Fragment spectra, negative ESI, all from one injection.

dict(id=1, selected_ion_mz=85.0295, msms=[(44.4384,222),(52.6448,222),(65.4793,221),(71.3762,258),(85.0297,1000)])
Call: Composition C4H5O2-; not identified further. This scan alone may not settle the call. It comes off at 0.3 min. Energy setting: 77.

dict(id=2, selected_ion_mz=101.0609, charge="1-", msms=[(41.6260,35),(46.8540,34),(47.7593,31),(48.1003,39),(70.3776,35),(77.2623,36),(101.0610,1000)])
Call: Composition C5H9O2-; not identified further. This scan alone may not settle the call. It comes off at 0.3 min. Energy setting: 77.

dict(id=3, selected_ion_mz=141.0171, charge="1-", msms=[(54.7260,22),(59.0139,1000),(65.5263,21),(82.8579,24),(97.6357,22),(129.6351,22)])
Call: Probably not a sample metabolite as such: salt cluster ion, C4H6O4Na-. This scan alone may not settle the call. Estimated probability 0.95. It comes off at 0.3 min. Energy setting: 77.

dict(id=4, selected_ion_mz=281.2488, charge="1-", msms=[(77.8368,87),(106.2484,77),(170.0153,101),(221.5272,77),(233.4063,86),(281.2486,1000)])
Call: Composition C18H33O2-; not identified further. This scan alone may not settle the call. It comes off at 0.4 min. Energy setting: 77.

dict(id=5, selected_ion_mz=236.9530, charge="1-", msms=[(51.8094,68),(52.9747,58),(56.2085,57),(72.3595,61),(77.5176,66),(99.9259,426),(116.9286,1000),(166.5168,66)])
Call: Reads as inorganic or metal-containing ion. This scan alone may not settle the call. Estimated probability 0.78. It comes off at 0.4 min. Energy setting: 77.

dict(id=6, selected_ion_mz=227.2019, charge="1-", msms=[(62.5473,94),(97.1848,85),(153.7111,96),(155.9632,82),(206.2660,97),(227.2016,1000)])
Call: Best ion formula, uncertain: C14H27O2-. This scan alone may not settle the call. It comes off at 0.4 min. Energy setting: 77.

dict(id=7, selected_ion_mz=67.0302, charge="1-", msms=[(40.0193,240,"C2H2N-"),(49.9069,239),(67.0305,1000,"C3H3N2- (precursor)")])
Call: Composition C3H3N2-; not identified further. This scan alone may not settle the call. Estimated probability 0.98. It comes off at 0.4 min. Energy setting: 77.

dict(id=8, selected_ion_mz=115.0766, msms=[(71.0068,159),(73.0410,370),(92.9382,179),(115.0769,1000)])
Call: Composition C6H11O2-; not identified further. It comes off at 0.4 min. Energy setting: 77.

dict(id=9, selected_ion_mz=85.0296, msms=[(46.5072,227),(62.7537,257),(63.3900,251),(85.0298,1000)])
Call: Composition C4H5O2-; not identified further. This scan alone may not settle the call. It comes off at 0.4 min. Energy setting: 77.

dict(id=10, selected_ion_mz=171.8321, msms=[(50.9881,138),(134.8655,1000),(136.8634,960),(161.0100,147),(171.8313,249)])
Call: Reads as inorganic or metal-containing ion. This scan alone may not settle the call. Estimated probability 0.78. It comes off at 0.4 min. Energy setting: 77.

dict(id=11, selected_ion_mz=68.0143, charge="1-", msms=[(41.0296,76),(43.3922,68),(49.5049,90),(50.0037,502,"C3N-"),(68.0143,1000,"C3H2NO- (precursor)")])
Call: C3H2NO-; most likely C3H3NO as [M-H]-. No structure assigned. This scan alone may not settle the call. Estimated probability 0.84. It comes off at 0.4 min. Energy setting: 77.

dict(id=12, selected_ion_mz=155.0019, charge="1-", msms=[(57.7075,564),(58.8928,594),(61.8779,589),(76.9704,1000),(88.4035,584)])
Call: Best ion formula, uncertain: C3H7O5S-. This scan alone may not settle the call. It comes off at 0.4 min. Energy setting: 77.

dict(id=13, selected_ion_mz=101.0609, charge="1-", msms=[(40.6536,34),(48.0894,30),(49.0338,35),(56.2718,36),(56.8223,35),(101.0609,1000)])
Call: Composition C5H9O2-; not identified further. This scan alone may not settle the call. It comes off at 0.4 min. Energy setting: 77.

dict(id=14, selected_ion_mz=253.2175, msms=[(57.4512,76),(209.1551,194,"C13H21O2-"),(253.2182,1000,"C16H29O2- (precursor)")])
Call: C16H29O2-; most likely C16H30O2 as [M-H]-. No structure assigned. This scan alone may not settle the call. Estimated probability 0.84. It comes off at 0.4 min. Energy setting: 77.

dict(id=15, selected_ion_mz=145.0521, charge="1-", msms=[(40.8854,112),(40.8877,150),(41.5818,97),(56.0276,126),(94.6556,112),(118.0412,1000,"C6H4N3-"),(145.0518,569,"C7H5N4- (precursor)")])
Call: C7H5N4-; most likely C7H6N4 as [M-H]-. No structure assigned. This scan alone may not settle the call. Estimated probability 0.84. It comes off at 0.4 min. Energy setting: 77.

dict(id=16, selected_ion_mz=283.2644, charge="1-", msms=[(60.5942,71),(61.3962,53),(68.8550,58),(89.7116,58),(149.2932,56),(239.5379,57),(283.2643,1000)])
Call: Composition C18H35O2-; not identified further. This scan alone may not settle the call. It comes off at 0.4 min. Energy setting: 77.

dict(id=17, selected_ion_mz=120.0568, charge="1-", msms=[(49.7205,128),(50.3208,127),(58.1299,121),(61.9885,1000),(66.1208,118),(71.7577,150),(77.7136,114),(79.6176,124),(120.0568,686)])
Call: Composition C6H6N3-; not identified further. This scan alone may not settle the call. Some main peaks are unassigned, so the spectrum may be mixed. The spectrum may be mixed. It comes off at 0.4 min. Energy setting: 77.

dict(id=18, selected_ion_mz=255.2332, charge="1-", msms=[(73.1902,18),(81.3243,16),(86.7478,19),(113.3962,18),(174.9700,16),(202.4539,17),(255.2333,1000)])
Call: Composition C16H31O2-; not identified further. This scan alone may not settle the call. It comes off at 0.4 min. Energy setting: 77.

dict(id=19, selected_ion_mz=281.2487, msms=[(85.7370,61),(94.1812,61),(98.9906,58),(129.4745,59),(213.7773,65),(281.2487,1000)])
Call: Composition C18H33O2-; not identified further. This scan alone may not settle the call. It comes off at 0.4 min. Energy setting: 77.

dict(id=20, selected_ion_mz=130.0412, msms=[(47.1138,122),(65.0148,323,"C3HN2-"),(79.5443,112),(80.6372,109),(103.0305,109),(130.0414,1000,"C7H4N3- (precursor)")])
Call: C7H4N3-; most likely C7H5N3 as [M-H]-. No structure assigned. Estimated probability 0.99. It comes off at 0.5 min. Energy setting: 77.
Structure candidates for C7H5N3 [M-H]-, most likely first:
- 0.05 2-(1,3-dihydropyrrol-2-ylidene)propanedinitrile, N#CC(C#N)=C1CC=CN1
- 0.04 (4-iminocyclohexa-2,5-dien-1-ylidene)cyanamide, N#CN=C1C=CC(=N)C=C1
- 0.03 2-methylprop-1-ene-1,1,3-tricarbonitrile, CC(CC#N)=C(C#N)C#N
- 0.88 other

dict(id=21, selected_ion_mz=68.0142, charge="1-", msms=[(50.0037,404,"C3N-"),(50.3852,64),(51.5775,60),(68.0143,1000,"C3H2NO- (precursor)")])
Call: C3H2NO-; most likely C3H3NO as [M-H]-. No structure assigned. This scan alone may not settle the call. Estimated probability 0.84. It comes off at 0.5 min. Energy setting: 77.

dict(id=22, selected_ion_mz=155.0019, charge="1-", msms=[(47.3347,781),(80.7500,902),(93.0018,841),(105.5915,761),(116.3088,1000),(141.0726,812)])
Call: Best ion formula, uncertain: C3H7O5S-. This scan alone may not settle the call. Some main peaks are unassigned, so the spectrum may be mixed. It comes off at 0.5 min. Energy setting: 77.

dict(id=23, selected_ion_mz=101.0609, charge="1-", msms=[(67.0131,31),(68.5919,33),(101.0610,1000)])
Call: Composition C5H9O2-; not identified further. This scan alone may not settle the call. It comes off at 0.5 min. Energy setting: 77.

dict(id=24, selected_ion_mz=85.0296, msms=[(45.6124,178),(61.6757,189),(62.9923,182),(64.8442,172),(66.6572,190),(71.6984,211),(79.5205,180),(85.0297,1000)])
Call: Composition C4H5O2-; not identified further. This scan alone may not settle the call. Some main peaks are unassigned, so the spectrum may be mixed. It comes off at 0.5 min. Energy setting: 77.

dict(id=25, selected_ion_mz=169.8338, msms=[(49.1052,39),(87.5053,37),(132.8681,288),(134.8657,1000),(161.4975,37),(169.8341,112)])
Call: Reads as inorganic or metal-containing ion. This scan alone may not settle the call. Estimated probability 0.78. It comes off at 0.5 min. Energy setting: 77.

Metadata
Organism or sample type: Escherichia coli
Instrument: Thermo Orbitrap Exploris 240
Strain: clinical isolate
Time: 0 h
Material: bacterial cell pellet
Dose: 4x MIC
Study: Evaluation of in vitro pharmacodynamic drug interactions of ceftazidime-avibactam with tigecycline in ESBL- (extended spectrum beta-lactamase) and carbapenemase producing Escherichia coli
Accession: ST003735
